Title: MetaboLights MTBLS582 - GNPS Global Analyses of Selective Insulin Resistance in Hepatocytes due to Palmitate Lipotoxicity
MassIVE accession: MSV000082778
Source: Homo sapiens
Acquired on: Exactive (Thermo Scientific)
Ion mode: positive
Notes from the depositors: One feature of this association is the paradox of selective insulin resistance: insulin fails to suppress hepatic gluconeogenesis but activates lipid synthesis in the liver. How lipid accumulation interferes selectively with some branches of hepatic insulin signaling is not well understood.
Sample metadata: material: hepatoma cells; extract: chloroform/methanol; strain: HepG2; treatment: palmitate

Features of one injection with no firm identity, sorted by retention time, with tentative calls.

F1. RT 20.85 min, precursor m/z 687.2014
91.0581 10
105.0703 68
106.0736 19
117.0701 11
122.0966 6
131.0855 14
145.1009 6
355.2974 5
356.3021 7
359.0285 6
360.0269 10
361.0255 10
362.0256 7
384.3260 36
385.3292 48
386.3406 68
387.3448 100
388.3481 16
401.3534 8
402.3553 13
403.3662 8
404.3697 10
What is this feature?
Small ions: 131.0855 C10H11+, 122.0966 C8H12N+, 117.0701 C9H9+, 105.0703 C8H9+. Formula: undetermined. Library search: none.

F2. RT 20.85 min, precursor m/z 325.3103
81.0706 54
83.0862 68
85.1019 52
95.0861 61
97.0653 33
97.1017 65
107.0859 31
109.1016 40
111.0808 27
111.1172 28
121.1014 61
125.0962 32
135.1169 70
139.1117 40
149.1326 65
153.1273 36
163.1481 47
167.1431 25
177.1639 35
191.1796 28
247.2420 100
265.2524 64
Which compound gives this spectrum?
Small ions: 125.0962 C8H13O+, 121.1014 C9H13+, 111.1172 C8H15+, 111.0808 C7H11O+, 109.1016 C8H13+, 107.0859 C8H11+, 97.1017 C7H13+, 97.0653 C6H9O+, 95.0861 C7H11+, 85.1019 C6H13+, 83.0862 C6H11+, 81.0706 C6H9+. Formula: undetermined. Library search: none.

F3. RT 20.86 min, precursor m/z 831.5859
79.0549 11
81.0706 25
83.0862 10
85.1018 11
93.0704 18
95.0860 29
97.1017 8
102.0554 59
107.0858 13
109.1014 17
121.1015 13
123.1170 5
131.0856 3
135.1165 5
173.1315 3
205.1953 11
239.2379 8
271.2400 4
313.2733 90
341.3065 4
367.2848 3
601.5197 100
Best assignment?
A weak lead: PS 38:3, C44H80NO10P, [M+NH4]+. Estimated probability 0.50.
Fragment ions: 271.2400 = C15H31N2O2+ | 239.2379 = C16H31O+ | 205.1953 = C15H25+ | 135.1165 = C10H15+ | 123.1170 = C9H15+ | 121.1015 = C9H13+ | 109.1014 = C8H13+ | 107.0858 = C8H11+ | 102.0554 = C4H8NO2+ | 97.1017 = C7H13+ | 95.0860 = C7H11+ | 93.0704 = C7H9+ | 85.1018 = C6H13+ | 83.0862 = C6H11+ | 81.0706 = C6H9+ | 79.0549 = C6H7+

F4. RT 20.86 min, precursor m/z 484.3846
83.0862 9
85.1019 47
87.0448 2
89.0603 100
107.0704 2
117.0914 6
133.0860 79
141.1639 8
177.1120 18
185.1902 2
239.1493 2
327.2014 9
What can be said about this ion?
[M+NH4]+ of C24H50O8; a weak lead is CCCCCCCCCCOCCOCCOCCOCCOCCOCCOCCO or something close to it. Likely class: Organooxygen compounds. Estimated probability 0.54.
Structure candidates for C24H50O8 [M+NH4]+, most likely first: CCCCCCCCCCOCCOCCOCCOCCOCCOCCOCCO 54% | other 46%
Fragment ions: 177.1120 = C8H17O4+ | 141.1639 = C10H21+ | 133.0860 = C6H13O3+ | 117.0914 = C6H13O2+ | 89.0603 = C4H9O2+ | 85.1019 = C6H13+ | 83.0862 = C6H11+

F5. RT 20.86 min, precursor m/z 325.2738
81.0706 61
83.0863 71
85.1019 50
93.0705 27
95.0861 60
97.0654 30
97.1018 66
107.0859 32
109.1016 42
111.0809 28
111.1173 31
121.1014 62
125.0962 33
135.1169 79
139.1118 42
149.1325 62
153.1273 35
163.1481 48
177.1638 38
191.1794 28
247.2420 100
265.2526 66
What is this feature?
Ion formula C20H37O3+; adduct and structure open. Estimated probability 1.00.
Structure candidates for C20H38O4 [M+H-H2O]+, most likely first: acetyl (12R)-12-hydroxyoctadecanoate, CCCCCCC(O)CCCCCCCCCCC(=O)OC(C)=O 8% | 12-acetyloxyoctadecanoic acid, CCCCCCC(CCCCCCCCCCC(=O)O)OC(C)=O 6% | 9-acetyloxyoctadecanoic acid, CCCCCCCCCC(CCCCCCCC(=O)O)OC(C)=O 4% | other 82%
Fragment ions: 191.1794 = C14H23+ | 177.1638 = C13H21+ | 163.1481 = C12H19+ | 153.1273 = C10H17O+ | 149.1325 = C11H17+ | 139.1118 = C9H15O+ | 135.1169 = C10H15+ | 125.0962 = C8H13O+ | 121.1014 = C9H13+ | 111.1173 = C8H15+ | 111.0809 = C7H11O+ | 109.1016 = C8H13+ | 107.0859 = C8H11+ | 97.1018 = C7H13+ | 97.0654 = C6H9O+ | 95.0861 = C7H11+ | 93.0705 = C7H9+ | 85.1019 = C6H13+ | 83.0863 = C6H11+ | 81.0706 = C6H9+

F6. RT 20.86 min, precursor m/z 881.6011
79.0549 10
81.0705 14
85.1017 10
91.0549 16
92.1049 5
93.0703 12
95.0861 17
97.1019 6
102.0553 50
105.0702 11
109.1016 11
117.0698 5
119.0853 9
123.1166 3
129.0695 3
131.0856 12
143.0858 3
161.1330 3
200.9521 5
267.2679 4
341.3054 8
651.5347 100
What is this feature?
Small ions: 131.0856 C10H11+, 109.1016 C8H13+, 105.0702 C8H9+, 102.0553 C4H8NO2+, 97.1019 C7H13+, 95.0861 C7H11+, 93.0703 C7H9+, 91.0549 C7H7+, 85.1017 C6H13+, 81.0705 C6H9+, 79.0549 C6H7+. Possible markers: 91.0549 (benzyl or tropylium). Formula: undetermined. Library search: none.

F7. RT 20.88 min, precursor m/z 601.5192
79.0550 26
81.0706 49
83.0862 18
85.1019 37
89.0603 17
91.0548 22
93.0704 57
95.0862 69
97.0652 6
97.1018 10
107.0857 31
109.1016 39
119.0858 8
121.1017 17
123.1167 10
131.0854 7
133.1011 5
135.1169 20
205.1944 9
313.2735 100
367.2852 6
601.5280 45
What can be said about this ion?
Ion formula probably C39H69O4+. Estimated probability 0.78.
Fragment ions: 601.5280 = precursor | 367.2852 = C22H39O4+ | 135.1169 = C10H15+ | 133.1011 = C10H13+ | 131.0854 = C10H11+ | 123.1167 = C9H15+ | 121.1017 = C9H13+ | 119.0858 = C9H11+ | 109.1016 = C8H13+ | 107.0857 = C8H11+ | 97.1018 = C7H13+ | 97.0652 = C6H9O+ | 95.0862 = C7H11+ | 93.0704 = C7H9+ | 91.0548 = C7H7+ | 85.1019 = C6H13+ | 83.0862 = C6H11+ | 81.0706 = C6H9+ | 79.0550 = C6H7+

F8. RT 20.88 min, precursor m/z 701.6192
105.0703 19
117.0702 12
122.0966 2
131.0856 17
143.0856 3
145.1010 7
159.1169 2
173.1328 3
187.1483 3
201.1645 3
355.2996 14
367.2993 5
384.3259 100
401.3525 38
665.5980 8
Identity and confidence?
Ion formula probably C44H81N2O4+. Likely class: Fatty Acyls. Estimated probability 0.67.
Structure candidates for C44H80N2O4 [M+H]+, most likely first: CCCCCCC(O)CCCCCCCCCCC(=O)NCc1cccc(CNC(=O)CCCCCCCCCCC(O)CCCCCC)c1 42% | other 58%
Fragment ions: 145.1010 = C11H13+ | 131.0856 = C10H11+ | 117.0702 = C9H9+ | 105.0703 = C8H9+

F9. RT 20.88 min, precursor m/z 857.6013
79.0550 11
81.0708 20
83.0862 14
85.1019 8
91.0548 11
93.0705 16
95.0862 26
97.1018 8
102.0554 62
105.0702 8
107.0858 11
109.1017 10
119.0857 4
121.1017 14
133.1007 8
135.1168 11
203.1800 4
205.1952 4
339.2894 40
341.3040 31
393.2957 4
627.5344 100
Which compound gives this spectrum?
Ion formula probably C46H86N2O10P+. Estimated probability 0.58.
Structure candidates for C46H82NO10P [M+NH4]+, most likely first: CCCCCC=CCC=CCC=CCC=CCCCC(=O)OC(COC(=O)CCCCCCCCCCCCCCCCC)COP(=O)(O)OCCNC(C)C(=O)O 30% | other 70%
Fragment ions: 627.5344 = C36H71N2O6+ | 205.1952 = C15H25+ | 203.1800 = C15H23+ | 135.1168 = C10H15+ | 121.1017 = C9H13+ | 109.1017 = C8H13+ | 107.0858 = C8H11+ | 105.0702 = C8H9+ | 102.0554 = C4H8NO2+ | 97.1018 = C7H13+ | 95.0862 = C7H11+ | 93.0705 = C7H9+ | 91.0548 = C7H7+ | 85.1019 = C6H13+ | 83.0862 = C6H11+ | 81.0708 = C6H9+ | 79.0550 = C6H7+

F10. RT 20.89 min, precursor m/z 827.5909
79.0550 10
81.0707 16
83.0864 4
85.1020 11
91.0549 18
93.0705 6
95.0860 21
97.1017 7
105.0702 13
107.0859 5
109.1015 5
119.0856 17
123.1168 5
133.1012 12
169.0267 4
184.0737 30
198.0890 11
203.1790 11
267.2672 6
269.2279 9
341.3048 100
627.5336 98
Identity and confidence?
Small ions: 133.1012 C10H13+, 123.1168 C9H15+, 119.0856 C9H11+, 109.1015 C8H13+, 105.0702 C8H9+, 97.1017 C7H13+, 95.0860 C7H11+, 93.0705 C7H9+, 91.0549 C7H7+, 85.1020 C6H13+, 81.0707 C6H9+, 79.0550 C6H7+. Possible markers: 91.0549 (benzyl or tropylium). Formula: undetermined. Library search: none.

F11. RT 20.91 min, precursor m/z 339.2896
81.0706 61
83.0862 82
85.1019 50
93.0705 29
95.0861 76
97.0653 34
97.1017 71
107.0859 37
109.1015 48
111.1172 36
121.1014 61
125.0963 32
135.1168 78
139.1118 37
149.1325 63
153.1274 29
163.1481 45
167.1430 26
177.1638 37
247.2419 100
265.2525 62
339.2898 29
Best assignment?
Ion formula C21H39O3+; adduct and structure open. Likely class: Glycerolipids. Estimated probability 1.00.
Fragment ions: 339.2898 = precursor | 177.1638 = C13H21+ | 167.1430 = C11H19O+ | 163.1481 = C12H19+ | 153.1274 = C10H17O+ | 149.1325 = C11H17+ | 139.1118 = C9H15O+ | 135.1168 = C10H15+ | 125.0963 = C8H13O+ | 121.1014 = C9H13+ | 111.1172 = C8H15+ | 109.1015 = C8H13+ | 107.0859 = C8H11+ | 97.1017 = C7H13+ | 97.0653 = C6H9O+ | 95.0861 = C7H11+ | 93.0705 = C7H9+ | 85.1019 = C6H13+ | 83.0862 = C6H11+ | 81.0706 = C6H9+

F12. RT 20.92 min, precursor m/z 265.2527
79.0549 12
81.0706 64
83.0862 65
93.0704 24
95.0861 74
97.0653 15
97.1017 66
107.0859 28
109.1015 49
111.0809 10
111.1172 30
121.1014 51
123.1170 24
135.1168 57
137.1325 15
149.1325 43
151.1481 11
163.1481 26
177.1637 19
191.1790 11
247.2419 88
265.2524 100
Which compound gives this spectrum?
Ion formula C18H33O+; adduct and structure open. Likely class: Fatty Acyls. Estimated probability 1.00.
Fragment ions: 265.2524 = precursor | 177.1637 = C13H21+ (loss of C5H12O) | 163.1481 = C12H19+ | 151.1481 = C11H19+ | 149.1325 = C11H17+ | 137.1325 = C10H17+ | 135.1168 = C10H15+ | 123.1170 = C9H15+ | 121.1014 = C9H13+ | 111.1172 = C8H15+ | 111.0809 = C7H11O+ | 109.1015 = C8H13+ | 107.0859 = C8H11+ | 97.1017 = C7H13+ | 97.0653 = C6H9O+ | 95.0861 = C7H11+ | 93.0704 = C7H9+ | 83.0862 = C6H11+ | 81.0706 = C6H9+ | 79.0549 = C6H7+

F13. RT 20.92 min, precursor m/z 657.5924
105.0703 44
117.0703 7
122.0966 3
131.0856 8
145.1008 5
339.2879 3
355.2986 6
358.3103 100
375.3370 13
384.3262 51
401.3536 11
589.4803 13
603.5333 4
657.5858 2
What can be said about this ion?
Ion formula probably C42H77N2O3+.

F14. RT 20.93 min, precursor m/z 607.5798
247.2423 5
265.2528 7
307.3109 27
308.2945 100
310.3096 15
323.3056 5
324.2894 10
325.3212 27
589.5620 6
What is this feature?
C38H75N2O3+; most likely C38H74N2O3 as [M+H]+. No structure assigned.

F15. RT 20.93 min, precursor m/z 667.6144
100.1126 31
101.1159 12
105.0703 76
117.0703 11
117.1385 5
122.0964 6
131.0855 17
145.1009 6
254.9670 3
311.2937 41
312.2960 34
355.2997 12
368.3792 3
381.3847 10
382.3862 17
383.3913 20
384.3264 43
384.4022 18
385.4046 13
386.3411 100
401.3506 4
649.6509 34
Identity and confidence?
Small ions: 122.0964 C8H12N+, 117.0703 C9H9+, 105.0703 C8H9+, 100.1126 C6H14N+. Formula: undetermined. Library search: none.

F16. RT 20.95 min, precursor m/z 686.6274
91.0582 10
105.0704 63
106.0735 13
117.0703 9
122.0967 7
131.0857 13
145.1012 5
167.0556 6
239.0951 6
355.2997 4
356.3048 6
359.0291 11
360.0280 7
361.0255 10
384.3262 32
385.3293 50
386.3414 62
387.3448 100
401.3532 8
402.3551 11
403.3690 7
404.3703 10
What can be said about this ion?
Small ions: 131.0857 C10H11+, 122.0967 C8H12N+, 117.0703 C9H9+, 105.0704 C8H9+. Formula: undetermined. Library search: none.

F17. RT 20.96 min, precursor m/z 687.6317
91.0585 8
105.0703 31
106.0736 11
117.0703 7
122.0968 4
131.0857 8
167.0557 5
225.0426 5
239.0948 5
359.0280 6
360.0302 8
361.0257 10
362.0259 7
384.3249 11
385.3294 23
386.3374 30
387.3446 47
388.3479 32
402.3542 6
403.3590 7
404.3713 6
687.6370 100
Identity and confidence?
Small ions: 131.0857 C10H11+, 122.0968 C8H12N+, 117.0703 C9H9+, 105.0703 C8H9+. Formula: undetermined. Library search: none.

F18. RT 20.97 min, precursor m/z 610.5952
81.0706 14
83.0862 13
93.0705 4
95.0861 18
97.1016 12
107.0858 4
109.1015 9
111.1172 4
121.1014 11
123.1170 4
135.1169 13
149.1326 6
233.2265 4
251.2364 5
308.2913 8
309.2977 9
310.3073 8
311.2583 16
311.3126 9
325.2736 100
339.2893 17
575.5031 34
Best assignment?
Ion formula C38H77N2O3+; adduct and structure open. What was isolated is the M+1 isotope of that ion.

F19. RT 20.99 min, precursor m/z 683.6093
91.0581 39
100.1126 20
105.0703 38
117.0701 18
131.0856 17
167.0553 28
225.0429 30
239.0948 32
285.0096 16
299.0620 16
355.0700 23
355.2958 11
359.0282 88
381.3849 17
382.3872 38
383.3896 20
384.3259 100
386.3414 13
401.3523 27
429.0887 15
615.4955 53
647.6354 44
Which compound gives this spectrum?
Likely siloxane background ion. Estimated probability 0.95.

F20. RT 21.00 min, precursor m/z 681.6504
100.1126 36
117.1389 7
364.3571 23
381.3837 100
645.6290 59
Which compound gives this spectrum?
Ion formula C42H85N2O4+; adduct and structure open.

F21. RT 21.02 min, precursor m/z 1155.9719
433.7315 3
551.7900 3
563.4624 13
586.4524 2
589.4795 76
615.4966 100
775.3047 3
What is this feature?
Ion formula C70H132NaO10+; adduct and structure open. Another ion of the same compound would help confirm this. Some main peaks are unassigned, so the spectrum may be mixed.

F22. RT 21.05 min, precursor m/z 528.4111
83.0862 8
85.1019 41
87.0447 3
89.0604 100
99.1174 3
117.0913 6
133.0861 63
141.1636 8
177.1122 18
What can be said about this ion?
[M+NH4]+ of C26H54O9; a weak lead is CCCCCCCCCCOCCOCCOCCOCCOCCOCCOCCOCCO or something close to it. Likely class: Organooxygen compounds. Estimated probability 0.52.
Structure candidates for C26H54O9 [M+NH4]+, most likely first: CCCCCCCCCCOCCOCCOCCOCCOCCOCCOCCOCCO 47% | CC(C)CCCCCCCOCCOCCOCCOCCOCCOCCOCCOCCO 8% | CCCCCC(CCC)COCCOCCOCCOCCOCCOCCOCCOCCO 4% | other 41%
Fragment ions: 177.1122 = C8H17O4+ | 141.1636 = C10H21+ | 133.0861 = C6H13O3+ | 117.0913 = C6H13O2+ | 89.0604 = C4H9O2+ | 85.1019 = C6H13+ | 83.0862 = C6H11+
